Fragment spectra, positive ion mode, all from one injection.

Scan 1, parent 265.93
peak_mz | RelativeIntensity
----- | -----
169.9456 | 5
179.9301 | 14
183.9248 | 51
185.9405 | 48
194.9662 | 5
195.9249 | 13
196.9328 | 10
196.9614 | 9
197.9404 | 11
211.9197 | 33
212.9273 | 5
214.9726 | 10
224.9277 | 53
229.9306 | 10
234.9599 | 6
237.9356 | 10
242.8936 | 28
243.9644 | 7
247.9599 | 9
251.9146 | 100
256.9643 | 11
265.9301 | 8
Reads as inorganic or metal-containing ion. Confidence 0.80. Elutes at 0.8 min.

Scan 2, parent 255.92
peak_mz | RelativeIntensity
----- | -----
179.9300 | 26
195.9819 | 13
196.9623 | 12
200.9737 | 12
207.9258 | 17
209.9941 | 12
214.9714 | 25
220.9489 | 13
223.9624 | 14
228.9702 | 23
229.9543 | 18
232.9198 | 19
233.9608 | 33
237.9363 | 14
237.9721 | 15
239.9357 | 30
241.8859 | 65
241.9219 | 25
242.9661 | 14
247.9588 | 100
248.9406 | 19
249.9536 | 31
Reads as inorganic or metal-containing ion. Confidence 0.65. Elutes at 0.8 min.

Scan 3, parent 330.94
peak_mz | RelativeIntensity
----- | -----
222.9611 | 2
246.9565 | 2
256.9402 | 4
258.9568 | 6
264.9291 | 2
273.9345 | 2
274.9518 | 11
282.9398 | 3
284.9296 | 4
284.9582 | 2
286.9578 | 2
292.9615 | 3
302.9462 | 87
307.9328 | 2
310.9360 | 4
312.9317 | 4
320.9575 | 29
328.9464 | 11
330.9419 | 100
Reads as inorganic or metal-containing ion. Confidence 0.80. Elutes at 2.0 min.

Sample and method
Mass spectrometer: Q-Exactive
Run type: blank
Study: Pseudonitzschia Metabolomes
Accession: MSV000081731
